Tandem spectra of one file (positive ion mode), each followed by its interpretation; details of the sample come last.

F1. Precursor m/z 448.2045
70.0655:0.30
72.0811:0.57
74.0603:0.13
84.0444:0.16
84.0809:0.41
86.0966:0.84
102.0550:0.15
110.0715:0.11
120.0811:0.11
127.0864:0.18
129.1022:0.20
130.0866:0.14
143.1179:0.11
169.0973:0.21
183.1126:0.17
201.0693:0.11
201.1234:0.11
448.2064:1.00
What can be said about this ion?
Ion formula probably C17H30N5O9+. This ion alone may not settle the call. Observed at 0.5 min.
Fragment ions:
  70.0655 C4H8N+
  72.0811 C4H10N+
  74.0603 C3H8NO+
  84.0444 C4H6NO+
  84.0809 C5H10N+
  86.0966 C5H12N+
  102.0550 C4H8NO2+
  110.0715 C5H8N3+
  120.0811 C8H10N+
  127.0864 C6H11N2O+
  129.1022 C6H13N2O+
  130.0866 C6H12NO2+
  143.1179 C7H15N2O+
  169.0973 C8H13N2O2+
  183.1126 C9H15N2O2+
  201.1234 C9H17N2O3+
  448.2064 C17H30N5O9+ precursor

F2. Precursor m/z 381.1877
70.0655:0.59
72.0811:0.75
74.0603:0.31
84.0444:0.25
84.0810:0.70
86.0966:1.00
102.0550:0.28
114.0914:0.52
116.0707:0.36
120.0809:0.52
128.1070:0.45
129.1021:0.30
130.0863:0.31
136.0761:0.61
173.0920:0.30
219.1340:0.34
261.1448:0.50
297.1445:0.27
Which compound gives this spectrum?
Likely formula C15H28N2O9 ([M+H]+, ion C15H29N2O9+). A better scan would help confirm this. Observed at 0.6 min.
Fragment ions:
  70.0655 C4H8N+
  72.0811 C4H10N+
  74.0603 C3H8NO+
  84.0444 C4H6NO+
  84.0810 C5H10N+
  86.0966 C5H12N+
  102.0550 C4H8NO2+
  114.0914 C6H12NO+
  116.0707 C5H10NO2+
  120.0809 C8H10N+
  128.1070 C7H14NO+
  129.1021 C6H13N2O+
  130.0863 C6H12NO2+
  136.0761 C8H10NO+
  173.0920 C7H13N2O3+
  219.1340 C9H19N2O4+
  261.1448 C11H21N2O5+
  297.1445 C14H21N2O5+ loss of CH8O4

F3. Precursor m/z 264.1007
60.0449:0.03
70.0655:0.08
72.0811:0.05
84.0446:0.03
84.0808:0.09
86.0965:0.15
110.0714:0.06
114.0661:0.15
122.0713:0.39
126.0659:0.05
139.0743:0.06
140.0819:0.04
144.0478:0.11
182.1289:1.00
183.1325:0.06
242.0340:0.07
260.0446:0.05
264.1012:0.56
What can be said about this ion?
Fragments with one fitting formula: 126.0659 C5H8N3O+, 122.0713 C6H8N3+, 114.0661 C4H8N3O+, 86.0965 C5H12N+, 84.0808 C5H10N+, 72.0811 C4H10N+, 70.0655 C4H8N+. Tentative formulas, best first: C9H18N3O4S+ 0.27. Observed at 0.6 min.

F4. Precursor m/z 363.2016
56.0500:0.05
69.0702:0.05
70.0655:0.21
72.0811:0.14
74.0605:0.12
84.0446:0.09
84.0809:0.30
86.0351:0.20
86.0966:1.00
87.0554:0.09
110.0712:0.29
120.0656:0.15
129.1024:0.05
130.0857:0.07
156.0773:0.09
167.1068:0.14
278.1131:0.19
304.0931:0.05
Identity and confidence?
Fragments with one fitting formula: 129.1024 C6H13N2O+, 120.0656 C4H10NO3+, 110.0712 C5H8N3+, 87.0554 C3H7N2O+, 86.0966 C5H12N+, 84.0809 C5H10N+, 84.0446 C4H6NO+, 74.0605 C3H8NO+, 72.0811 C4H10N+, 70.0655 C4H8N+, 69.0702 C5H9+. Commonly read as 110.0712 (histidine immonium), 86.0966 (leucine or isoleucine immonium), 84.0809 (lysine or pipecolate immonium), though other structures fit. Observed at 0.6 min.

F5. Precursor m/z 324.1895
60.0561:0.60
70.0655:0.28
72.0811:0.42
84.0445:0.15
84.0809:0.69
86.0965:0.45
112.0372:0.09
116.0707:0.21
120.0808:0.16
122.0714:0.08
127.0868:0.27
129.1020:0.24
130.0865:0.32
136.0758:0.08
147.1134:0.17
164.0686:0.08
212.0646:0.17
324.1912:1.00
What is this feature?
Ion formula probably C14H27N3NaO4+. Observed at 0.6 min.
Fragment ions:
  70.0655 C4H8N+
  72.0811 C4H10N+
  84.0445 C4H6NO+
  84.0809 C5H10N+
  86.0965 C5H12N+
  112.0372 C3H7NNaO2+
  116.0707 C5H10NO2+
  120.0808 C8H10N+
  122.0714 C6H8N3+
  127.0868 C6H11N2O+
  129.1020 C6H13N2O+
  130.0865 C6H12NO2+
  136.0758 C8H10NO+
  147.1134 C6H15N2O2+
  164.0686 C7H11NNaO2+
  212.0646 C6H11N3NaO4+
  324.1912 C14H27N3NaO4+ precursor

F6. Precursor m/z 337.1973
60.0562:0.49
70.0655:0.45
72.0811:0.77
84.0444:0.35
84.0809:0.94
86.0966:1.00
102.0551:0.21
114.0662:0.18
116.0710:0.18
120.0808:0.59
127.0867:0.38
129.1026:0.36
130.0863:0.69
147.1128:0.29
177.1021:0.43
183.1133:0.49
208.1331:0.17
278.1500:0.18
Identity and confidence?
Fragments with one fitting formula: 147.1128 C6H15N2O2+, 129.1026 C6H13N2O+, 127.0867 C6H11N2O+, 120.0808 C8H10N+, 116.0710 C5H10NO2+, 114.0662 C4H8N3O+, 102.0551 C4H8NO2+, 86.0966 C5H12N+, 84.0809 C5H10N+, 84.0444 C4H6NO+, 72.0811 C4H10N+, 70.0655 C4H8N+. Commonly read as 120.0808 (phenylalanine immonium), 86.0966 (leucine or isoleucine immonium), 84.0809 (lysine or pipecolate immonium), though other structures fit. Tentative formulas, best first: C14H29N2O7+ 0.19. Observed at 0.7 min.

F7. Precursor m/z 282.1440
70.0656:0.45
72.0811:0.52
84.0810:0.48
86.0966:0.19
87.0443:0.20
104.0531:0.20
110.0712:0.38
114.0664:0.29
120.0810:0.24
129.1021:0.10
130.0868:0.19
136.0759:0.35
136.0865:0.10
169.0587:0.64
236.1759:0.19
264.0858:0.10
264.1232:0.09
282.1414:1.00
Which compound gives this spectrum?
Precursor loses C6H10O4 to 136.0865. Fragments with one fitting formula: 136.0865 C7H10N3+, 136.0759 C8H10NO+, 130.0868 C6H12NO2+, 120.0810 C8H10N+, 110.0712 C5H8N3+, 87.0443 C4H7O2+, 86.0966 C5H12N+, 84.0810 C5H10N+, 72.0811 C4H10N+, 70.0656 C4H8N+. Commonly read as 136.0759 (tyrosine immonium), 120.0810 (phenylalanine immonium), 110.0712 (histidine immonium), though other structures fit. Observed at 0.7 min.

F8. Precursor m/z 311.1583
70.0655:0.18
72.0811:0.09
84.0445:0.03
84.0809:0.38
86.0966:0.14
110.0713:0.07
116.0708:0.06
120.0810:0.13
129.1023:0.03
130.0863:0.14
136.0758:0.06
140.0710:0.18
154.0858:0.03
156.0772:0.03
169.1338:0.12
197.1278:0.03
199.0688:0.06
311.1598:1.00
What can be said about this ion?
Ion formula probably C15H23N2O5+. Observed at 0.7 min.
Fragment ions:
  70.0655 C4H8N+
  72.0811 C4H10N+
  84.0445 C4H6NO+
  84.0809 C5H10N+
  86.0966 C5H12N+
  116.0708 C5H10NO2+
  120.0810 C8H10N+
  129.1023 C6H13N2O+
  130.0863 C6H12NO2+
  136.0758 C8H10NO+
  140.0710 C7H10NO2+
  154.0858 C8H12NO2+
  169.1338 C9H17N2O+
  197.1278 C10H17N2O2+
  311.1598 C15H23N2O5+ precursor

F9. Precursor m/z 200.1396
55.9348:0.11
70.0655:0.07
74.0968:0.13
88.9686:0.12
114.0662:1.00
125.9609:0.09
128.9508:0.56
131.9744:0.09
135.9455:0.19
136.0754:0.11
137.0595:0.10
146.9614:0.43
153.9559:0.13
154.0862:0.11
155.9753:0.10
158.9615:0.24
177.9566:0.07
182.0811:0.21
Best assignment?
Ion formula probably C9H18N3O2+. This ion alone may not settle the call. Much of the strong signal is not assigned to this ion. Observed at 0.7 min.

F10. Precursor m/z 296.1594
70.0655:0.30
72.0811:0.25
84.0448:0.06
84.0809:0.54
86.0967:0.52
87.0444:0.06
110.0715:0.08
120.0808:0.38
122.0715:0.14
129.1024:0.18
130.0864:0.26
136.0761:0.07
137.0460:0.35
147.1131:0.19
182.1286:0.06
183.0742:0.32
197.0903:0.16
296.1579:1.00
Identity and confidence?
Fragments with one fitting formula: 147.1131 C6H15N2O2+, 136.0761 C8H10NO+, 130.0864 C6H12NO2+, 129.1024 C6H13N2O+, 120.0808 C8H10N+, 87.0444 C4H7O2+, 86.0967 C5H12N+, 84.0809 C5H10N+, 84.0448 C4H6NO+, 72.0811 C4H10N+, 70.0655 C4H8N+. Commonly read as 120.0808 (phenylalanine immonium), 86.0967 (leucine or isoleucine immonium), 84.0809 (lysine or pipecolate immonium), though other structures fit. Observed at 0.7 min.

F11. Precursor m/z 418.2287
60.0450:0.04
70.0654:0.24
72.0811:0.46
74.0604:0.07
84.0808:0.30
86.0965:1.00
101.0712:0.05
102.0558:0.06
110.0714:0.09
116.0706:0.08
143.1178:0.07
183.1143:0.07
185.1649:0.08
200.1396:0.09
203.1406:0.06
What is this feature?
Ion formula probably C17H32N5O7+. This ion alone may not settle the call. Observed at 0.8 min.
Fragment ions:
  60.0450 C2H6NO+
  70.0654 C4H8N+
  72.0811 C4H10N+
  74.0604 C3H8NO+
  84.0808 C5H10N+
  86.0965 C5H12N+
  101.0712 C4H9N2O+
  102.0558 C4H8NO2+
  110.0714 C5H8N3+
  116.0706 C5H10NO2+
  143.1178 C7H15N2O+
  185.1649 C10H21N2O+
  200.1396 C9H18N3O2+

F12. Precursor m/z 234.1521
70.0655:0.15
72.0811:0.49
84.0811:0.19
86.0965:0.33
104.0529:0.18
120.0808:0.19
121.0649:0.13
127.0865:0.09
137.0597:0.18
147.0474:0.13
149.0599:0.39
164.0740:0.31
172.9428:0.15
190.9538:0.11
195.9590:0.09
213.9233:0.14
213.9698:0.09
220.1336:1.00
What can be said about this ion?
Fragments with one fitting formula: 86.0965 C5H12N+, 84.0811 C5H10N+, 72.0811 C4H10N+, 70.0655 C4H8N+. Commonly read as 86.0965 (leucine or isoleucine immonium), 84.0811 (lysine or pipecolate immonium), 70.0655 (proline immonium), though other structures fit. Observed at 0.8 min.

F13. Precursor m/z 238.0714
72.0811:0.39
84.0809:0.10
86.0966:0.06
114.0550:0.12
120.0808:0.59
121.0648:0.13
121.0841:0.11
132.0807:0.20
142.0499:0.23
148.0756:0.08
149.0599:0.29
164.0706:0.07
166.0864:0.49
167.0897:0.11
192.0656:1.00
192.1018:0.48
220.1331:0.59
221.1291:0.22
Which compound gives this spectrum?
[M+H]+ of C11H11NO5; best candidate, uncertain: N-(carboxycarbonyl)-phenylalanine, O=C(O)C(=O)NC(Cc1ccccc1)C(=O)O. Class: Carboxylic acids and derivatives. Observed at 0.8 min.
Chance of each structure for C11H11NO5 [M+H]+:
  N-(carboxycarbonyl)-phenylalanine, O=C(O)C(=O)NC(Cc1ccccc1)C(=O)O, p=59%
  other, p=41%
Fragment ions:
  114.0550 C5H8NO2+
  120.0808 C8H10N+
  121.0648 C8H9O+
  132.0807 C9H10N+
  142.0499 C6H8NO3+ loss of C5H4O2
  148.0756 C9H10NO+ loss of C2H2O4
  149.0599 C9H9O2+ loss of C2H3NO3
  164.0706 C9H10NO2+ loss of C2H2O3
  166.0864 C9H12NO2+ loss of C2O3
  192.0656 C10H10NO3+ loss of CH2O2

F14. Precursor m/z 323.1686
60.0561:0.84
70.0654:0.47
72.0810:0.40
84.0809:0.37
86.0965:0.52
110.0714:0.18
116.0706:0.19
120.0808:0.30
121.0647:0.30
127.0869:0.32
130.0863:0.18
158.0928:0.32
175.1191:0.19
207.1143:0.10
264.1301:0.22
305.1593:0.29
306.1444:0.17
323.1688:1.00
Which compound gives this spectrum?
Precursor loses H2O to 305.1593. Fragments with one fitting formula: 127.0869 C6H11N2O+, 120.0808 C8H10N+, 116.0706 C5H10NO2+, 86.0965 C5H12N+, 84.0809 C5H10N+, 72.0810 C4H10N+, 70.0654 C4H8N+. Commonly read as 120.0808 (phenylalanine immonium), 86.0965 (leucine or isoleucine immonium), 84.0809 (lysine or pipecolate immonium), though other structures fit. Tentative formulas, best first: C13H24N4NaO4+ 0.49. Observed at 0.9 min.

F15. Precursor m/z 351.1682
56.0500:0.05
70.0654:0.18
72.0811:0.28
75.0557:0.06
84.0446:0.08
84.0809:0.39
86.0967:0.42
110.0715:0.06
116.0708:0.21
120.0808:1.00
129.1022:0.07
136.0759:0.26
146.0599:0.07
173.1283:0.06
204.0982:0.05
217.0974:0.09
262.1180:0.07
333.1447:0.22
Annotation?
Likely formula C16H22N4O5 ([M+H]+, ion C16H23N4O5+). A better scan would help confirm this. Observed at 0.9 min.
Chance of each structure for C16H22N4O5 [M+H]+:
  Gly-Gln-Phe, NCC(=O)NC(CCC(N)=O)C(=O)NC(Cc1ccccc1)C(=O)O, p=30%
  Gly-Phe-Gln, NCC(=O)NC(Cc1ccccc1)C(=O)NC(CCC(N)=O)C(=O)O, p=3%
  other, p=67%
Fragment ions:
  56.0500 C3H6N+
  70.0654 C4H8N+
  72.0811 C4H10N+
  75.0557 C2H7N2O+
  84.0446 C4H6NO+
  84.0809 C5H10N+
  86.0967 C5H12N+
  110.0715 C5H8N3+
  116.0708 C5H10NO2+
  120.0808 C8H10N+
  129.1022 C6H13N2O+
  136.0759 C8H10NO+
  146.0599 C9H8NO+
  173.1283 C8H17N2O2+
  204.0982 C7H14N3O4+
  217.0974 C12H13N2O2+
  262.1180 C13H16N3O3+ loss of C3H7NO2

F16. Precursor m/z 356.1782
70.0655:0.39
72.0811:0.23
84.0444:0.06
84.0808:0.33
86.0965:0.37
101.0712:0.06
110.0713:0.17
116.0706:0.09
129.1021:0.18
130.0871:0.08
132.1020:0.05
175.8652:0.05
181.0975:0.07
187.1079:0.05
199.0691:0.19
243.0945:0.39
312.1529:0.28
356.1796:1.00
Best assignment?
Likely formula C14H27N3O6 ([M+Na]+, ion C14H27N3NaO6+). Observed at 1.0 min.
Fragment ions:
  70.0655 C4H8N+
  72.0811 C4H10N+
  84.0444 C4H6NO+
  84.0808 C5H10N+
  86.0965 C5H12N+
  101.0712 C4H9N2O+
  110.0713 C5H8N3+
  116.0706 C5H10NO2+
  129.1021 C6H13N2O+
  130.0871 C6H12NO2+
  132.1020 C6H14NO2+
  181.0975 C9H13N2O2+
  187.1079 C8H15N2O3+
  199.0691 C6H12N2NaO4+
  243.0945 C8H16N2NaO5+
  312.1529 C12H23N3NaO5+ loss of C2H4O
  356.1796 C14H27N3NaO6+ precursor

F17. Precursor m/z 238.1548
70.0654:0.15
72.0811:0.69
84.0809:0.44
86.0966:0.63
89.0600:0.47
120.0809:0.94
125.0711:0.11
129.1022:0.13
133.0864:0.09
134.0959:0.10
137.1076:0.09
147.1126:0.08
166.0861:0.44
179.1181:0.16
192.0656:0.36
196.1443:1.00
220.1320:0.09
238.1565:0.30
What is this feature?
Ion formula probably C12H20N3O2+. Observed at 1.1 min.
Fragment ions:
  70.0654 C4H8N+
  72.0811 C4H10N+
  84.0809 C5H10N+
  86.0966 C5H12N+
  120.0809 C8H10N+
  125.0711 C6H9N2O+
  129.1022 C6H13N2O+
  134.0959 C9H12N+
  137.1076 C8H13N2+
  147.1126 C6H15N2O2+ loss of C6H5N
  166.0861 C9H12NO2+ loss of C3H8N2
  179.1181 C10H15N2O+ loss of C2H5NO
  196.1443 C10H18N3O+ loss of C2H2O
  238.1565 C12H20N3O2+ precursor

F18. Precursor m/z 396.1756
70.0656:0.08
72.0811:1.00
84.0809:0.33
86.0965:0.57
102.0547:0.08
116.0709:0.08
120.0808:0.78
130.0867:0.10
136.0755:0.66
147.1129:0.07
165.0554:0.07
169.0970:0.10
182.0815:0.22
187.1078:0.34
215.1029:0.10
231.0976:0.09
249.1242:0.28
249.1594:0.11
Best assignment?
[M+H]+ of C18H25N3O7; a weak lead is Asp-Val-Tyr, CC(C)C(NC(=O)C(N)CC(=O)O)C(=O)NC(Cc1ccc(O)cc1)C(=O)O or something close to it. Class: Polypeptides. A better scan would help confirm this. Observed at 1.1 min.
Chance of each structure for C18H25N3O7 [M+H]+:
  Asp-Val-Tyr, CC(C)C(NC(=O)C(N)CC(=O)O)C(=O)NC(Cc1ccc(O)cc1)C(=O)O, p=51%
  Val-Asp-Tyr, CC(C)C(N)C(=O)NC(CC(=O)O)C(=O)NC(Cc1ccc(O)cc1)C(=O)O, p=5%
  other, p=44%
Fragment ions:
  70.0656 C4H8N+
  72.0811 C4H10N+
  84.0809 C5H10N+
  86.0965 C5H12N+
  102.0547 C4H8NO2+
  116.0709 C5H10NO2+
  120.0808 C8H10N+
  130.0867 C6H12NO2+
  136.0755 C8H10NO+
  147.1129 C6H15N2O2+
  165.0554 C9H9O3+
  169.0970 C8H13N2O2+
  182.0815 C9H12NO3+
  187.1078 C8H15N2O3+
  215.1029 C9H15N2O4+
  231.0976 C9H15N2O5+
  249.1242 C13H17N2O3+
  249.1594 C14H21N2O2+

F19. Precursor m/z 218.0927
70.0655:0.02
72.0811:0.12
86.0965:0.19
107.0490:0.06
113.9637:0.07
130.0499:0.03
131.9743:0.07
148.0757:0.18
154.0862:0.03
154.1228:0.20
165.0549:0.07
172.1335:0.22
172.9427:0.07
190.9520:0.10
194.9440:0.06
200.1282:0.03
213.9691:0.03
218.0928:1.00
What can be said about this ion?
Ion formula probably C11H12N3O2+. Observed at 1.1 min.

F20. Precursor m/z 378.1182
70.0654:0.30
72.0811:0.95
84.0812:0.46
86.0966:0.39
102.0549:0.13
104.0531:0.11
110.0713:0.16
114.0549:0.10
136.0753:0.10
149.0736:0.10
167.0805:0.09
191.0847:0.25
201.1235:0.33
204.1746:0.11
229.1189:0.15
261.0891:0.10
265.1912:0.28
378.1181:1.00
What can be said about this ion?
Fragments with one fitting formula: 114.0549 C5H8NO2+, 110.0713 C5H8N3+, 102.0549 C4H8NO2+, 86.0966 C5H12N+, 84.0812 C5H10N+, 72.0811 C4H10N+, 70.0654 C4H8N+. Commonly read as 110.0713 (histidine immonium), 86.0966 (leucine or isoleucine immonium), 84.0812 (lysine or pipecolate immonium), though other structures fit. Observed at 1.1 min.

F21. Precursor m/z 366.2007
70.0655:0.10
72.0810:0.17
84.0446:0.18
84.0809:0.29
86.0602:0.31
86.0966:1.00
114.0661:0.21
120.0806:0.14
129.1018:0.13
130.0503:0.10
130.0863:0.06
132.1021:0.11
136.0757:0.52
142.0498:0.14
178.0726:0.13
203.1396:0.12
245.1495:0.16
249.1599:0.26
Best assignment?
[M+H]+ of C18H27N3O5; a weak lead is Tyr-Ile-Ala, CCC(C)C(NC(=O)C(N)Cc1ccc(O)cc1)C(=O)NC(C)C(=O)O or something close to it. Observed at 1.1 min.
Fragment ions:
  70.0655 C4H8N+
  72.0810 C4H10N+
  84.0446 C4H6NO+
  84.0809 C5H10N+
  86.0602 C4H8NO+
  86.0966 C5H12N+
  114.0661 C4H8N3O+
  120.0806 C8H10N+
  129.1018 C6H13N2O+
  130.0503 C5H8NO3+
  130.0863 C6H12NO2+
  132.1021 C6H14NO2+
  136.0757 C8H10NO+
  142.0498 C6H8NO3+
  203.1396 C9H19N2O3+
  245.1495 C11H21N2O4+
  249.1599 C14H21N2O2+

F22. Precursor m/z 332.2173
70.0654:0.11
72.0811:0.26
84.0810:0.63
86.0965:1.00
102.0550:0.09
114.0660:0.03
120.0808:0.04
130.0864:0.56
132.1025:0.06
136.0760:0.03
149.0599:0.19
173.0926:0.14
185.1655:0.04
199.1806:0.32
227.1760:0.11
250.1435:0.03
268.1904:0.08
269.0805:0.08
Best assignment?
[M+H]+ of C15H29N3O5; a weak lead is Leu-Ile-Ser, CCC(C)C(NC(=O)C(N)CC(C)C)C(=O)NC(CO)C(=O)O or something close to it. Observed at 1.2 min.
Chance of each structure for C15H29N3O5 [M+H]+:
  Leu-Leu-Ser, CC(C)CC(N)C(=O)NC(CC(C)C)C(=O)NC(CO)C(=O)O, p=15%
  Ile-Leu-Ser, CCC(C)C(N)C(=O)NC(CC(C)C)C(=O)NC(CO)C(=O)O, p=7%
  Leu-Ile-Ser, CCC(C)C(NC(=O)C(N)CC(C)C)C(=O)NC(CO)C(=O)O, p=6%
  other, p=72%
Fragment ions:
  70.0654 C4H8N+
  72.0811 C4H10N+
  84.0810 C5H10N+
  86.0965 C5H12N+
  102.0550 C4H8NO2+
  120.0808 C8H10N+
  130.0864 C6H12NO2+
  132.1025 C6H14NO2+
  149.0599 C9H9O2+
  173.0926 C7H13N2O3+
  185.1655 C10H21N2O+
  199.1806 C11H23N2O+
  227.1760 C12H23N2O2+

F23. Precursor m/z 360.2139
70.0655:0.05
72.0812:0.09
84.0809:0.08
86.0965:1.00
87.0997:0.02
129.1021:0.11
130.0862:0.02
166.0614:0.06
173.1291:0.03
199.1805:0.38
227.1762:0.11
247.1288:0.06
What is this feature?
Likely formula C16H29N3O6 ([M+H]+, ion C16H30N3O6+). Observed at 1.2 min.
Chance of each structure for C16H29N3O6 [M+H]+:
  Ile-Ile-Asp, CCC(C)C(N)C(=O)NC(C(=O)NC(CC(=O)O)C(=O)O)C(C)CC, p=11%
  Ile-Leu-Asp, CCC(C)C(N)C(=O)NC(CC(C)C)C(=O)NC(CC(=O)O)C(=O)O, p=9%
  Leu-Ile-Asp, CCC(C)C(NC(=O)C(N)CC(C)C)C(=O)NC(CC(=O)O)C(=O)O, p=8%
  Leu-Leu-Asp, CC(C)CC(N)C(=O)NC(CC(C)C)C(=O)NC(CC(=O)O)C(=O)O, p=6%
  other, p=66%
Fragment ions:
  70.0655 C4H8N+
  72.0812 C4H10N+
  84.0809 C5H10N+
  86.0965 C5H12N+
  129.1021 C6H13N2O+
  166.0614 C7H8N3O2+
  199.1805 C11H23N2O+
  227.1762 C12H23N2O2+
  247.1288 C10H19N2O5+

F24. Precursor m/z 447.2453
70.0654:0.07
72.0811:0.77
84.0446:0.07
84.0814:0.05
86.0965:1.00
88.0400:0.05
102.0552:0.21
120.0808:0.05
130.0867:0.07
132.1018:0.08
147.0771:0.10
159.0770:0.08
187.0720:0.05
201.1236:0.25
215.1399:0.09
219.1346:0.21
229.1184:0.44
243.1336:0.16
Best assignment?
Likely formula C19H34N4O8 ([M+H]+, ion C19H35N4O8+). A better scan would help confirm this. Observed at 1.2 min.
Chance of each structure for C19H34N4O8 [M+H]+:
  CCC(C)C(N)C(=O)NC(C(=O)NC(C(=O)NC(CC(=O)O)C(=O)O)C(C)C)C(C)O (in silico), p=12%
  other, p=88%
Fragment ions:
  70.0654 C4H8N+
  72.0811 C4H10N+
  84.0446 C4H6NO+
  84.0814 C5H10N+
  86.0965 C5H12N+
  88.0400 C3H6NO2+
  102.0552 C4H8NO2+
  120.0808 C8H10N+
  130.0867 C6H12NO2+
  132.1018 C6H14NO2+
  147.0771 C5H11N2O3+
  159.0770 C6H11N2O3+
  187.0720 C7H11N2O4+
  201.1236 C9H17N2O3+
  215.1399 C10H19N2O3+
  219.1346 C9H19N2O4+
  229.1184 C10H17N2O4+
  243.1336 C11H19N2O4+

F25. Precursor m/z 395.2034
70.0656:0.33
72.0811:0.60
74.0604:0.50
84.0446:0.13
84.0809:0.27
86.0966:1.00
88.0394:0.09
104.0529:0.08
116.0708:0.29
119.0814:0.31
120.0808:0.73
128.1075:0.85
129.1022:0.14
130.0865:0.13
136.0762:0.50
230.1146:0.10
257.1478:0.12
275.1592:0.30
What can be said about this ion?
Fragments with one fitting formula: 136.0762 C8H10NO+, 130.0865 C6H12NO2+, 128.1075 C7H14NO+, 120.0808 C8H10N+, 119.0814 C4H11N2O2+, 116.0708 C5H10NO2+, 88.0394 C3H6NO2+, 86.0966 C5H12N+, 84.0809 C5H10N+, 84.0446 C4H6NO+, 74.0604 C3H8NO+, 72.0811 C4H10N+, 70.0656 C4H8N+. Commonly read as 136.0762 (tyrosine immonium), 120.0808 (phenylalanine immonium), 86.0966 (leucine or isoleucine immonium), though other structures fit. Tentative formulas, best first: C17H27N6O5+ 0.13. Observed at 1.3 min.
